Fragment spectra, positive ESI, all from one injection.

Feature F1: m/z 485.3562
485.3576 79 C26H49N2O6+ precursor
302.1953 12 C15H28NO5+
285.1712 5
184.1695 5 C11H22NO+
140.0697 8 C7H10NO2+
139.0405 4
128.1068 6 C7H14NO+
123.1170 9 C9H15+
103.0963 4
102.0916 100 C5H12NO+
Best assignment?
[M+H]+ of C26H48N2O6, probably CC1(C)CC(OC(=O)CCC(=O)OC2CC(C)(C)N(CCO)C(C)(C)C2)CC(C)(C)N1CCO. Class: Piperidines. Confidence 0.71. It comes off at 1.6 min.
Ranked candidates for C26H48N2O6 [M+H]+: CC1(C)CC(OC(=O)CCC(=O)OC2CC(C)(C)N(CCO)C(C)(C)C2)CC(C)(C)N1CCO: 71%; CCON1C(C)(C)CC(OC(=O)CCC(=O)OC2CC(C)(C)N(OCC)C(C)(C)C2)CC1(C)C: 4%; not listed: 25%

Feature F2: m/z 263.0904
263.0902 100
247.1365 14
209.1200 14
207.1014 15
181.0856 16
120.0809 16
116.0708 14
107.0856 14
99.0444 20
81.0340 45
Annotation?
By mass alone: 120.0809 C8H10N+, 116.0708 C5H10NO2+, 107.0856 C8H11+, 99.0444 C5H7O2+, 81.0340 C5H5O+. It comes off at 1.9 min.

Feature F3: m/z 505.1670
505.1665 85 C23H30NaO11+ precursor
401.0520 11
325.1042 17 C17H18NaO5+
209.0803 14 C11H13O4+
203.0524 92 C6H12NaO6+
185.0805 100 C9H13O4+
181.0519 14
153.0544 25 C8H9O3+
139.0388 14 C7H7O3+
137.0595 15 C8H9O2+
Which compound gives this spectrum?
Tentatively Hovetrichoside A, COc1cc(C(CO)C(OC2OC(CO)C(O)C(O)C2O)c2ccc(O)c(OC)c2)ccc1O or a related isomer (C23H30O11, [M+Na]+). Confidence 0.56. It comes off at 1.8 min.

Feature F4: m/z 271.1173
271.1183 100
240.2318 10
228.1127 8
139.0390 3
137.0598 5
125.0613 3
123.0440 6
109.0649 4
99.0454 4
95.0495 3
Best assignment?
Best ion formula, uncertain: C13H19O6+. This spectrum alone may not be enough to confirm it. It comes off at 1.5 min.

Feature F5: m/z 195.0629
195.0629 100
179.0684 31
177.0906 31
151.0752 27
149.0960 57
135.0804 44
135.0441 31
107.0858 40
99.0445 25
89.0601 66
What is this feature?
By mass alone: 99.0445 C5H7O2+, 89.0601 C4H9O2+. It comes off at 1.5 min.

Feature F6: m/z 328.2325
284.1833 14
283.1745 97 C12H27O7+ (loss of C2H7N)
200.1057 11
177.1118 26 C8H17O4+
175.0964 28 C8H15O4+
139.0388 21 C7H7O3+
133.0858 68 C6H13O3+
116.0709 16
89.0601 72 C4H9O2+
87.0445 100 C4H7O2+
Which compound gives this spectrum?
Likely formula C14H30O7 ([M+NH4]+, ion C14H34NO7+). Class: Organooxygen compounds. Confidence 0.76. It comes off at 1.7 min.
Ranked candidates for C14H30O7 [M+NH4]+: CCOCCOCCOCCOCCOCCOCCO: 30%; 2-[2-[2-[2-(2,2-diethoxyethoxy)ethoxy]ethoxy]ethoxy]ethanol, CCOC(COCCOCCOCCOCCO)OCC: 3%; not listed: 67%

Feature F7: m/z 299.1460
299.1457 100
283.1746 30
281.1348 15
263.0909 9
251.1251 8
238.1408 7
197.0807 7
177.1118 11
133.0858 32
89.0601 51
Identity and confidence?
Mass differences fit H2O to 281.1348. By mass alone: 133.0858 C6H13O3+, 89.0601 C4H9O2+. It comes off at 1.7 min.

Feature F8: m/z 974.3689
498.1490 7 C36H20NO2+
281.1013 14 C14H17O6+
227.0910 13 C11H15O5+
209.0805 19 C11H13O4+
197.0806 6 C10H13O4+
186.0839 9
185.0806 100 C9H13O4+
153.0544 11 C8H9O3+
133.0495 5 C5H9O4+
115.0391 7 C5H7O3+
Annotation?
Best ion formula, uncertain: C40H64NO26+. Confidence 0.67. It comes off at 1.8 min.

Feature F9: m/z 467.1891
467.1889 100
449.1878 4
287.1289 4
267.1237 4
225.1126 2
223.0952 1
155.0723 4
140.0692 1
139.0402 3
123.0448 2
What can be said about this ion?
Best ion formula, uncertain: C21H32NaO10+. This ion alone may not settle the call. It comes off at 1.5 min.

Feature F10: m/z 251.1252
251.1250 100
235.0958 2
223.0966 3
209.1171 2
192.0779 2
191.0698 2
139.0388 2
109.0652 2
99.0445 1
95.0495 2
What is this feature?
Likely formula C12H20O4 ([M+Na]+, ion C12H20NaO4+). It comes off at 1.7 min.

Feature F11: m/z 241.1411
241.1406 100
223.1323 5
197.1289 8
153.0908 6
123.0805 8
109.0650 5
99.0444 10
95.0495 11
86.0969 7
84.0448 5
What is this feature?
By mass alone: 86.0969 C5H12N+. It comes off at 1.9 min.

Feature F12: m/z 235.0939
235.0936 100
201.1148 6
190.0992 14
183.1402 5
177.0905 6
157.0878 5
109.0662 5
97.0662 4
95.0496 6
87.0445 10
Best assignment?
Ion formula C11H16NaO4+; adduct and structure open. This ion alone may not settle the call. It comes off at 1.7 min.

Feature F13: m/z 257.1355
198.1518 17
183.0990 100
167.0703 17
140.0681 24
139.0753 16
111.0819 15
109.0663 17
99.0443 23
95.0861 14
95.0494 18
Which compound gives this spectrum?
Tentative formulas, best first: C11H22NaO5+ (50% of fragment height). It comes off at 1.5 min.

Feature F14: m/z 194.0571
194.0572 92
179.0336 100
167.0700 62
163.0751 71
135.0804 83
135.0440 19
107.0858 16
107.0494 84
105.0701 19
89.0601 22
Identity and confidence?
By mass alone: 89.0601 C4H9O2+. It comes off at 1.8 min.

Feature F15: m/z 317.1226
281.1013 24 C14H17O6+ (loss of 2 H2O)
263.0908 46 C14H15O5+ (loss of 3 H2O)
209.0804 68 C11H13O4+
197.0805 72 C10H13O4+
194.0571 91 C10H10O4+•
185.0805 27 C9H13O4+
182.0571 29 C9H10O4+•
167.0699 24 C9H11O3+
123.1168 21 C9H15+
102.0916 100
Annotation?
Likely formula C14H20O8 ([M+H]+, ion C14H21O8+). Confidence 0.94. It comes off at 1.8 min.

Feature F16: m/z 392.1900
214.1152 14
213.1118 100 C11H17O4+
195.1013 39 C11H15O3+
168.0735 7
167.0701 64 C9H11O3+
163.0751 34 C10H11O2+
150.0265 9
149.0232 52 C8H5O3+
135.0803 7 C9H11O+
107.0494 11 C7H7O+
Identity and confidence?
Tentatively Dihydrosyringin, COc1cc(CCCO)cc(OC)c1OC1OC(CO)C(O)C(O)C1O or a related isomer (C17H26O9, [M+NH4]+). Class: Organooxygen compounds. Confidence 0.62. It comes off at 1.8 min.
Ranked candidates for C17H26O9 [M+NH4]+: Dihydrosyringin, COc1cc(CCCO)cc(OC)c1OC1OC(CO)C(O)C(O)C1O: 62%; not listed: 38%

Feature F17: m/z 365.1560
365.1557 100 C15H21N6O5+ precursor
347.1677 8
333.1500 3
185.0806 11 C9H13O4+
168.0734 5
167.0701 5 C9H11O3+
153.0544 5 C8H9O3+
109.0659 2
95.0864 2 C7H11+
86.0977 3
Which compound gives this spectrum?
Best ion formula, uncertain: C15H21N6O5+. This spectrum alone may not be enough to confirm it. Confidence 0.54. It comes off at 1.8 min.

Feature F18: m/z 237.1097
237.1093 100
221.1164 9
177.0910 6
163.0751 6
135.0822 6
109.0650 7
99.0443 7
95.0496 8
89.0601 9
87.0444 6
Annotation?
Best ion formula, uncertain: C11H18NaO4+. A better scan would help confirm this. It comes off at 1.7 min.

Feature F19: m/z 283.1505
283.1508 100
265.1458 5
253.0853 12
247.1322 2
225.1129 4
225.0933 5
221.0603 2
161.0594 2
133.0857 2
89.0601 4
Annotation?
Best ion formula, uncertain: C13H24NaO5+. It comes off at 1.7 min.

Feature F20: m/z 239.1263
239.1291 100 C13H19O4+ precursor
223.0954 26 C12H15O4+ (loss of CH4)
181.0882 20
181.0498 18 C9H9O4+ (loss of C4H10)
167.0695 17 C9H11O3+ (loss of C4H8O)
133.0858 17 C6H13O3+
123.0805 19 C8H11O+
99.0444 39 C5H7O2+
95.0496 25 C6H7O+
89.0601 34 C4H9O2+
Identity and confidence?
Best ion formula, uncertain: C13H19O4+. This spectrum alone may not be enough to confirm it. Confidence 0.71. It comes off at 1.6 min.

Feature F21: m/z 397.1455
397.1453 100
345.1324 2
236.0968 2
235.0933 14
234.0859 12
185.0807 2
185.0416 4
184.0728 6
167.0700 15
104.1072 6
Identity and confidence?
Mass differences fit C6H10O5 to 235.0933. By mass alone: 104.1072 C5H14NO+. It comes off at 1.8 min.

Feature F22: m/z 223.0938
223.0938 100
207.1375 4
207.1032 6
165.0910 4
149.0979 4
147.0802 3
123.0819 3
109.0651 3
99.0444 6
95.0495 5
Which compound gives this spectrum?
Likely formula C10H16O4 ([M+Na]+, ion C10H16NaO4+). It comes off at 1.7 min.

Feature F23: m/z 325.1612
325.1613 100 C15H26NaO6+ precursor
309.1720 3
309.1355 2
307.1509 8 C15H24NaO5+ (loss of H2O)
280.1650 5
267.1191 2 C12H20NaO5+ (loss of C3H6O)
181.0498 2
177.1120 4 C8H17O4+
133.0858 22 C6H13O3+
89.0601 32 C4H9O2+
What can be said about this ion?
Likely formula C15H26O6 ([M+Na]+, ion C15H26NaO6+). Confidence 0.79. It comes off at 1.8 min.

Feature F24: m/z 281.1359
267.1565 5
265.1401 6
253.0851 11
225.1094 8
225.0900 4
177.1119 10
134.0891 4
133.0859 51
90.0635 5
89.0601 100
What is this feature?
By mass alone: 133.0859 C6H13O3+, 89.0601 C4H9O2+. It comes off at 1.6 min.

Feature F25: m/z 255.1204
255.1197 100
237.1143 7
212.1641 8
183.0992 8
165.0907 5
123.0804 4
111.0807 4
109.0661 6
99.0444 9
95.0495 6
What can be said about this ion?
Best ion formula, uncertain: C11H20NaO5+. This ion alone may not settle the call. It comes off at 1.7 min.

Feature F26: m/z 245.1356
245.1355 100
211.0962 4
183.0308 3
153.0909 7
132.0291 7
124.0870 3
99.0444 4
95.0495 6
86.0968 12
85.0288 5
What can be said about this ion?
By mass alone: 124.0870 C6H10N3+. It comes off at 1.8 min.

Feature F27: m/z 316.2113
316.2111 50 C16H30NO5+ precursor
263.0908 15
209.0804 19
200.1026 22
197.0805 22
194.0571 25
185.0804 10 C9H13O4+
123.1168 22 C9H15+
116.0707 13 C5H10NO2+
102.0916 100 C5H12NO+
What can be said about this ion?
Likely formula C16H29NO5 ([M+H]+, ion C16H30NO5+). Confidence 0.83. It comes off at 1.7 min.
Ranked candidates for C16H29NO5 [M+H]+: COC(=O)CCC(=O)OCCN1C(C)(C)CC(O)CC1(C)C: 13%; not listed: 87%

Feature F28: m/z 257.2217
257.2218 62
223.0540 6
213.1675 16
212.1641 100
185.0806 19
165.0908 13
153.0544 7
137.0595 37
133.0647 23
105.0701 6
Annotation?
Tentative formulas, best first: C14H29N2O2+ (47% of fragment height). Mass differences fit C2H7N to 212.1641. It comes off at 1.8 min.

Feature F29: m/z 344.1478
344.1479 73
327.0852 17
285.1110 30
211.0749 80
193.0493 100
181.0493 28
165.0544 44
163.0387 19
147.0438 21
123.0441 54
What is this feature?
Likely calcium adduct ion: CaC13H26N3O5+. Confidence 0.60. It comes off at 1.7 min.

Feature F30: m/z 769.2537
397.1461 14
292.0890 8
291.0856 48 C15H15O6+
207.0649 7 C11H11O4+
185.0806 33 C9H13O4+
165.0544 22 C9H9O3+
147.0438 12 C9H7O2+
140.0421 8
139.0388 100 C7H7O3+
123.0441 48 C7H7O2+
Which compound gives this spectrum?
Best ion formula, uncertain: C35H45O19+. Confidence 0.67. It comes off at 1.8 min.

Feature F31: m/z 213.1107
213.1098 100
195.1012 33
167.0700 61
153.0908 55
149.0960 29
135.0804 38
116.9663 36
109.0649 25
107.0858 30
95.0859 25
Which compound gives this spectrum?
Mass differences fit H2O to 195.1012, C2H6O to 167.0700, C2H4O2 to 153.0908, CH2O2 + H2O to 149.0960. By mass alone: 149.0960 C10H13O+, 135.0804 C9H11O+, 109.0649 C7H9O+, 107.0858 C8H11+, 95.0859 C7H11+. It comes off at 1.6 min.

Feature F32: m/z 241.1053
241.1080 100 C12H17O5+ precursor
223.0953 33
167.0693 25 C9H11O3+ (loss of C3H6O2)
165.0910 22 C10H13O2+ (loss of C2H4O3)
123.1169 26 C9H15+
123.0805 22 C8H11O+
102.0917 64
99.0443 40 C5H7O2+
97.0652 21 C6H9O+
95.0495 30 C6H7O+
What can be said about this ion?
Best ion formula, uncertain: C12H17O5+. Confidence 0.83. It comes off at 1.6 min.

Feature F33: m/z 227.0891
227.0887 100 C9H16NaO5+ precursor
197.0449 11
183.1014 12
167.0700 32 C9H11O3+ (loss of H5NaO2)
151.1115 10
125.0962 19
123.0805 15 C8H11O+
109.1014 13 C8H13+
109.0651 12 C7H9O+
99.0444 13 C5H7O2+
Annotation?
Likely formula C9H16O5 ([M+Na]+, ion C9H16NaO5+). This ion alone may not settle the call. Confidence 0.85. It comes off at 1.6 min.

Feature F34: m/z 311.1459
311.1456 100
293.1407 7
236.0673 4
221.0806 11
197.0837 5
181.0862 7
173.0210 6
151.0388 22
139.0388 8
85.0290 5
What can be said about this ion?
Likely formula C14H24O6 ([M+Na]+, ion C14H24NaO6+). It comes off at 1.7 min.

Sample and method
Source given for the study: environmental samples
Acquired on: Q Exactive
Preparation in this study: Surfaces swabbed with prewashed 50% ethanol swabs; extracts analyzed by LC-MS/MS on a Q Exactive in data-dependent mode.
Extract: 50% ethanol swab
Material: surface swab
Setting: roommates apartment
Title: MS Human Habitat Group 4
